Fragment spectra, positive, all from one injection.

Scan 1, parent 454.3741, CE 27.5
50-100%: 89.0604 [C4H9O2+]
20-50%: 57.0708 [C4H9+], 71.0864 [C5H11+], 133.0861 [C6H13O3+], 437.3479 [C23H49O7+]
5-20%: 73.0656 [C4H9O+], 85.1019 [C6H13+], 177.1124 [C8H17O4+], 243.2323 [C15H31O2+], 283.1754 [C12H27O7+]
0-5%: 87.0447, 97.1019, 99.1174 [C7H15+], 117.0916, 155.1792, 199.2051, 239.1496, 287.2582
Annotation: Tentatively CCCCCCCCCCCOCCOCCOCCOCCOCCOCCO or a related isomer (C23H48O7, [M+NH4]+). Estimated probability 0.67.
Ranked candidates for C23H48O7 [M+NH4]+: CCCCCCCCCCCOCCOCCOCCOCCOCCOCCO, p=0.67; not listed, p=0.33

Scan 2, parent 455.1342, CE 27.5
50-100%: 147.0441 [C9H7O2+]
20-50%: 119.0495 [C8H7O+]
5-20%: 91.0549 [C7H7+], 127.0392 [C6H7O3+], 273.0756
0-5%: 67.0187, 67.0551, 79.0549, 81.0342, 81.0707, 85.0290, 97.0654, 99.0444, 105.0702, 109.0288 [C6H5O2+], 119.0859, 207.1377, 255.0649
Annotation: Ion formula probably C24H23O9+. Estimated probability 0.79.

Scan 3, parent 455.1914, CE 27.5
50-100%: 133.0650 [C9H9O+], 191.1432 [C13H19O+]
20-50%: 189.1275 [C13H17O+], 207.1381 [C13H19O2+]
5-20%: 69.0343 [C4H5O+], 79.0550 [C6H7+], 81.0343 [C5H5O+], 83.0498 [C5H7O+], 85.0291 [C4H5O2+], 105.0704 [C8H9+], 107.0859 [C8H11+], 109.0290 [C6H5O2+], 121.1013 [C9H13+], 127.0392 [C6H7O3+], 135.0805 [C9H11O+], 147.0442 [C9H7O2+], 163.1118 [C11H15O+], 173.1323 [C13H17+]
Annotation: Ion formula probably C22H31O10+. Estimated probability 0.51.

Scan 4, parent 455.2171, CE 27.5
50-100%: 67.0551 [C5H7+], 120.9664, 335.2582, 455.2169 [precursor]
20-50%: 79.0550 [C6H7+], 81.0706 [C6H9+], 93.0705 [C7H9+], 95.0861 [C7H11+], 283.2828, 357.2399
5-20%: 55.0551 [C4H7+], 57.0344 [C3H5O+], 69.0707 [C5H9+], 91.0549 [C7H7+], 107.0861 [C8H11+], 109.1015 [C8H13+], 121.1012 [C9H13+], 195.0031 [C3H9NaO6P+]
Annotation: The ion is C21H37NaO7P+. Estimated probability 0.99.

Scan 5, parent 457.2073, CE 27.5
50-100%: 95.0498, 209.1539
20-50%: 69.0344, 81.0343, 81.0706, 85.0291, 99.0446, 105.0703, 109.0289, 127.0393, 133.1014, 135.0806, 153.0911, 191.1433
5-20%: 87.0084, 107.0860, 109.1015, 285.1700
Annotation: Mass differences fit C12H20O10 to 133.1014. By mass alone: 135.0806 C9H11O+, 133.1014 C10H13+, 127.0393 C6H7O3+, 109.1015 C8H13+, 109.0289 C6H5O2+, 107.0860 C8H11+, 105.0703 C8H9+, 99.0446 C5H7O2+, 95.0498 C6H7O+, 87.0084 C3H3O3+, 85.0291 C4H5O2+, 81.0706 C6H9+, 81.0343 C5H5O+. Formula: undetermined. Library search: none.

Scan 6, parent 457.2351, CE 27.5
50-100%: 98.9847 [H4O4P+], 140.9948 [C2H6O5P+], 285.2212, 457.2349 [precursor]
20-50%: 67.0551 [C5H7+], 79.0550 [C6H7+], 81.0706 [C6H9+], 91.0548 [C7H7+], 93.0705 [C7H9+], 95.0861 [C7H11+], 105.0704 [C8H9+], 119.0859 [C9H11+], 131.0857 [C10H11+], 145.1013 [C11H13+], 159.1171 [C12H15+], 197.0212 [C5H10O6P+], 303.2320 [C20H31O2+], 359.2585 [C23H35O3+]
Annotation: Ion formula probably C23H38O7P+. Estimated probability 0.51.

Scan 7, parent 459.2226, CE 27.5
50-100%: 109.1016 [C8H13+], 135.1170 [C10H15+], 193.1590 [C13H21O+], 211.1695 [C13H23O2+]
20-50%: 95.0861 [C7H11+], 119.0859 [C9H11+], 133.1014 [C10H13+], 175.1483 [C13H19+]
5-20%: 67.0551 [C5H7+], 69.0344 [C4H5O+], 69.0708 [C5H9+], 81.0706 [C6H9+], 107.0860 [C8H11+], 121.1015 [C9H13+], 123.0809 [C8H11O+], 137.0963 [C9H13O+], 151.1119 [C10H15O+], 151.1483 [C11H19+]
Annotation: Tentatively CC1=CC(=O)CC(C)(C)C1CCC(C)OC1OC(COC(=O)CC(=O)O)C(O)C(O)C1O or a related isomer (C22H34O10, [M+H]+). Estimated probability 0.69.
Ranked candidates for C22H34O10 [M+H]+: CC1=CC(=O)CC(C)(C)C1CCC(C)OC1OC(COC(=O)CC(=O)O)C(O)C(O)C1O, p=0.69; not listed, p=0.31

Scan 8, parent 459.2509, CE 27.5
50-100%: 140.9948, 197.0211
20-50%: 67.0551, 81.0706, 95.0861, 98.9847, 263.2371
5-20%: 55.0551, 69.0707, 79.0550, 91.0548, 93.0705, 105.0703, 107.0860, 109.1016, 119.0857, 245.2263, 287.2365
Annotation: Ranked ion formulas (unconfirmed): C23H40O7P+ (score 0.58, explains 76%); C28H36NaO4+ (score 0.09, explains 79%). Top candidate: [M+H]+ of C23H39O7P. If C23H40O7P+: main product ions: 263.2371 C18H31O+, 245.2263 C18H29+, 197.0211 C5H10O6P+, 140.9948 C2H6O5P+, 119.0857 C9H11+, 109.1016 C8H13+, 107.0860 C8H11+, 105.0703 C8H9+, 98.9847 H4O4P+, 95.0861 C7H11+, 93.0705 C7H9+, 91.0548 C7H7+, 81.0706 C6H9+, 79.0550 C6H7+, 69.0707 C5H9+, 67.0551 C5H7+, 55.0551 C4H7+. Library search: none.

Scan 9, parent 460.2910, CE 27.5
50-100%: 69.0707 [C5H9+], 84.0451 [C4H6NO+], 97.1018 [C7H13+], 102.0555 [C4H8NO2+], 139.1119 [C9H15O+], 148.0606 [C5H10NO4+], 424.2696 [C23H38NO6+]
20-50%: 55.0551 [C4H7+], 81.0706 [C6H9+], 93.0705 [C7H9+], 95.0862 [C7H11+], 109.1017 [C8H13+], 113.0965 [C7H13O+], 121.1015 [C9H13+], 130.0500 [C5H8NO3+], 277.2164 [C18H29O2+], 286.1646, 295.2268
Annotation: Ion C23H42NO8+, likely [M+H]+ of C23H41NO8; structure open. Likely class: Carboxylic acids and derivatives. Estimated probability 0.82.

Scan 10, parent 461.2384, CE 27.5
50-100%: 281.1747
20-50%: 67.0550 [C5H7+], 79.0549 [C6H7+], 91.0548 [C7H7+], 93.0705 [C7H9+]
5-20%: 55.0551 [C4H7+], 81.0341 [C5H5O+], 81.0705 [C6H9+], 95.0497 [C6H7O+], 95.0861 [C7H11+], 105.0703 [C8H9+], 107.0858 [C8H11+], 119.0857 [C9H11+], 147.1168 [C11H15+], 151.0755 [C9H11O2+], 165.0913 [C10H13O2+], 171.1168 [C13H15+], 207.1380 [C13H19O2+]
Annotation: Ion C22H37O10+, likely [M+H]+ of C22H36O10; structure open. Estimated probability 0.93.

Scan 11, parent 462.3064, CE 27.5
50-100%: 69.0708 [C5H9+], 81.0706 [C6H9+], 84.0451, 95.0861 [C7H11+], 102.0555, 123.1171 [C9H15+], 130.0501, 148.0607, 279.2322 [C18H31O2+], 426.2852 [C23H40NO6+]
20-50%: 55.0552 [C4H7+], 67.0551 [C5H7+], 93.0705 [C7H9+], 97.1018 [C7H13+], 107.0861 [C8H11+], 109.1016 [C8H13+], 121.1014 [C9H13+], 408.2745
Annotation: Ion formula probably C23H44NO8+. This spectrum alone may not be enough to confirm it. Estimated probability 0.62.

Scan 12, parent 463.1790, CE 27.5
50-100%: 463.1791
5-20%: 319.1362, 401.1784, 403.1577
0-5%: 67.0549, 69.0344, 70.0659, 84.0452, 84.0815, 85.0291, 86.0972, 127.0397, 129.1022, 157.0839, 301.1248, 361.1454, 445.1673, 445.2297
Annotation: By mass alone: 129.1022 C6H13N2O+, 127.0397 C6H7O3+, 86.0972 C5H12N+, 85.0291 C4H5O2+, 84.0815 C5H10N+, 70.0659 C4H8N+. Ranked ion formulas (unconfirmed): C16H27N6O10+ (score 0.18, explains 84%). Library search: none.

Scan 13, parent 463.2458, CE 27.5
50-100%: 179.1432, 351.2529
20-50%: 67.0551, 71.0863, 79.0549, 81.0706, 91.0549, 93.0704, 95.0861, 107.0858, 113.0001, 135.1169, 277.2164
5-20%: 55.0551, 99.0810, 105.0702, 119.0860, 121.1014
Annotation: By mass alone: 135.1169 C10H15+, 121.1014 C9H13+, 119.0860 C9H11+, 107.0858 C8H11+, 105.0702 C8H9+, 99.0810 C6H11O+, 95.0861 C7H11+, 93.0704 C7H9+, 91.0549 C7H7+, 81.0706 C6H9+, 79.0549 C6H7+. Formula: undetermined. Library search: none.

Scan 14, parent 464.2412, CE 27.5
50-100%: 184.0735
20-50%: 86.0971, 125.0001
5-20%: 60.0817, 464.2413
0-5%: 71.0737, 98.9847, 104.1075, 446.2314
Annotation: Ranked ion formulas (unconfirmed): C21H39NO8P+ (score 0.84, explains 92%); C26H35NNaO5+ (score 0.11, explains 92%). Top candidate: [M+H]+ of C21H38NO8P. If C21H39NO8P+: peaks explained: 184.0735 C5H15NO4P+, 125.0001 C2H6O4P+, 86.0971 C5H12N+, 60.0817 C3H10N+. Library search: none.

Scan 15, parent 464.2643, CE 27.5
50-100%: 81.0705 [C6H9+], 93.0704 [C7H9+], 95.0861 [C7H11+], 105.0704 [C8H9+], 107.0860 [C8H11+], 119.0858 [C9H11+], 121.1015 [C9H13+], 299.2006, 317.2107, 464.2651 [precursor]
20-50%: 67.0551 [C5H7+], 79.0549 [C6H7+], 91.0546 [C7H7+], 109.1015 [C8H13+], 131.0856 [C10H11+], 133.1013 [C10H13+], 157.1011 [C12H13+], 159.1171 [C12H15+]
Annotation: Ion formula probably C25H38NO7+. Estimated probability 0.78.

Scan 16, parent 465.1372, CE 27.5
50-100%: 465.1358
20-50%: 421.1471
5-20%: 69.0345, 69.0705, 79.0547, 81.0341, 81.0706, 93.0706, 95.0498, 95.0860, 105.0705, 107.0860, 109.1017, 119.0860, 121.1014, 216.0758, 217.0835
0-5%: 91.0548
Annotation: By mass alone: 121.1014 C9H13+, 119.0860 C9H11+, 109.1017 C8H13+, 107.0860 C8H11+, 105.0705 C8H9+, 95.0860 C7H11+, 95.0498 C6H7O+, 93.0706 C7H9+, 91.0548 C7H7+, 81.0706 C6H9+, 81.0341 C5H5O+, 79.0547 C6H7+, 69.0705 C5H9+. Formula: undetermined. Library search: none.

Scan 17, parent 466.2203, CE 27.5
50-100%: 104.1075 [C5H14NO+], 184.0735 [C5H15NO4P+]
20-50%: 86.0971 [C5H12N+], 125.0001 [C2H6O4P+], 466.2204 [precursor]
5-20%: 60.0816 [C3H10N+], 71.0738, 303.0504, 304.0531
0-5%: 73.0293 [C3H5O2+], 79.0550, 81.0705, 93.0705, 95.0860, 98.9848, 107.0859, 163.1120, 448.2090
Annotation: Ion formula probably C20H37NO9P+. Estimated probability 0.75.

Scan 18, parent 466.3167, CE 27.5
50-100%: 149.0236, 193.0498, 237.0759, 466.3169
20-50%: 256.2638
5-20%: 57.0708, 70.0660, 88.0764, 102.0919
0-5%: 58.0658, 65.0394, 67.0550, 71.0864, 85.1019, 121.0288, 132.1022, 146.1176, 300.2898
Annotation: Ranked ion formulas (unconfirmed): C26H44NO6+ (score 0.86, explains 83%). If C26H44NO6+: assigned ions: 300.2898 C18H38NO2+, 256.2638 C16H34NO+, 237.0759 C12H13O5+, 193.0498 C10H9O4+, 149.0236 C8H5O3+, 102.0919 C5H12NO+, 88.0764 C4H10NO+, 71.0864 C5H11+, 70.0660 C4H8N+, 57.0708 C4H9+. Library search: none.

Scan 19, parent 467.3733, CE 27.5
50-100%: 67.0551 [C5H7+], 109.1016 [C8H13+], 467.3738 [precursor]
20-50%: 57.0708 [C4H9+], 71.0863 [C5H11+], 81.0706 [C6H9+], 95.0862 [C7H11+], 173.1174 [C9H17O3+]
5-20%: 55.0552 [C4H7+], 69.0707 [C5H9+], 83.0862 [C6H11+], 85.1018 [C6H13+], 91.0548 [C7H7+], 239.2368
0-5%: 59.0501 [C3H7O+], 97.1018 [C7H13+], 119.0860 [C9H11+], 155.1072 [C9H15O2+]
Annotation: Ion formula probably C28H51O5+. Estimated probability 0.81.

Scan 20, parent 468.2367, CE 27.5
50-100%: 104.1075 [C5H14NO+], 184.0735 [C5H15NO4P+]
20-50%: 86.0971 [C5H12N+], 125.0001 [C2H6O4P+], 468.2361 [precursor]
5-20%: 60.0817 [C3H10N+], 71.0738, 235.1331 [C14H19O3+], 253.1436 [C14H21O4+], 450.2253 [C20H37NO8P+]
0-5%: 81.0343, 81.0708, 85.0292, 121.0652 [C8H9O+], 147.1167, 191.0818, 193.1228, 217.1225 [C14H17O2+]
Annotation: A weak lead: LPC 12:2;O2, C20H38NO9P, [M+H]+. Estimated probability 0.74.

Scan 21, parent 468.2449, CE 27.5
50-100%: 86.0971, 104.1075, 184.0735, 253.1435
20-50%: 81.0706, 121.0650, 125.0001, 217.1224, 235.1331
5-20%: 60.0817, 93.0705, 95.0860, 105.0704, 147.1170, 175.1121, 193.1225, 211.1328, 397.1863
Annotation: By mass alone: 147.1170 C11H15+, 121.0650 C8H9O+, 105.0704 C8H9+, 104.1075 C5H14NO+, 95.0860 C7H11+, 93.0705 C7H9+, 86.0971 C5H12N+, 81.0706 C6H9+. Formula: undetermined. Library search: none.

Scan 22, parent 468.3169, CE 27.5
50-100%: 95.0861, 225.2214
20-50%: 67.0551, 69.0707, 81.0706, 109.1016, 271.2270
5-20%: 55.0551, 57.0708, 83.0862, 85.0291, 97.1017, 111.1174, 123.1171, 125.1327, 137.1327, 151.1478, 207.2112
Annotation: Ranked ion formulas (unconfirmed): C22H46NO9+ (score 0.74, explains 79%). Top candidate: [M+NH4]+ of C22H42O9. If C22H46NO9+: assigned ions: 271.2270 C16H31O3+, 225.2214 C15H29O+, 207.2112 C15H27+, 151.1478 C11H19+, 137.1327 C10H17+, 125.1327 C9H17+, 123.1171 C9H15+, 111.1174 C8H15+, 109.1016 C8H13+, 97.1017 C7H13+, 95.0861 C7H11+, 85.0291 C4H5O2+, 83.0862 C6H11+, 81.0706 C6H9+, 69.0707 C5H9+, 67.0551 C5H7+, 57.0708 C4H9+, 55.0551 C4H7+. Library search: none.

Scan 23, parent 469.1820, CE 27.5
50-100%: 191.0816 [C10H11N2O2+]
20-50%: 81.0342 [C5H5O+], 307.1290 [C15H19N2O5+], 325.1396 [C15H21N2O6+]
5-20%: 69.0343 [C4H5O+], 86.0972 [C5H12N+], 99.0446 [C5H7O2+], 104.1075 [C5H14NO+], 109.0288 [C6H5O2+], 173.0712 [C10H9N2O+], 175.0867 [C10H11N2O+], 184.0735 [C9H12O4+•], 289.1183, 331.1291 [C17H19N2O5+], 349.1392, 415.1497 [C18H25NO10+•], 433.1610 [C21H25N2O8+], 451.1717 [C21H27N2O9+]
Annotation: Ion formula probably C21H29N2O10+. Estimated probability 0.85.

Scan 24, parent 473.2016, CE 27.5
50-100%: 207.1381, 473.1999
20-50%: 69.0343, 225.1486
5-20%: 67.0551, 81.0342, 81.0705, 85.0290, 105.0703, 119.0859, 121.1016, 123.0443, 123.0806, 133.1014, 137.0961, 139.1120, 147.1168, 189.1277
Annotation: By mass alone: 147.1168 C11H15+, 139.1120 C9H15O+, 137.0961 C9H13O+, 133.1014 C10H13+, 123.0806 C8H11O+, 123.0443 C7H7O2+, 121.1016 C9H13+, 119.0859 C9H11+, 105.0703 C8H9+, 85.0290 C4H5O2+, 81.0705 C6H9+, 81.0342 C5H5O+. Formula: undetermined. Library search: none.

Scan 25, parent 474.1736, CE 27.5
50-100%: 345.1308 [C15H17N6O4+]
20-50%: 132.0446 [C8H6NO+]
5-20%: 151.0616, 259.1191, 284.1145, 302.1251, 474.1736 [precursor]
0-5%: 111.0557, 120.0448, 126.0665, 134.0602 [C8H8NO+], 194.0675, 202.0971, 242.0927 [C13H12N3O2+], 257.1033, 327.1196, 346.1350, 456.1645
Annotation: [M+H]+ of C20H23N7O7, probably Folinic acid, Nc1nc(=O)c2c([nH]1)NCC(CNc1ccc(C(=O)NC(CCC(=O)O)C(=O)O)cc1)N2C=O. Estimated probability 0.71.
Ranked candidates for C20H23N7O7 [M+H]+: Folinic acid, Nc1nc(=O)c2c([nH]1)NCC(CNc1ccc(C(=O)NC(CCC(=O)O)C(=O)O)cc1)N2C=O, p=0.71; not listed, p=0.29

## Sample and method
Species named by the depositors: Canna indica
Mass spectrometer: Q Exactive
Data set: Reference metabolome of Canna indica, several tissues, redundant spectra removed
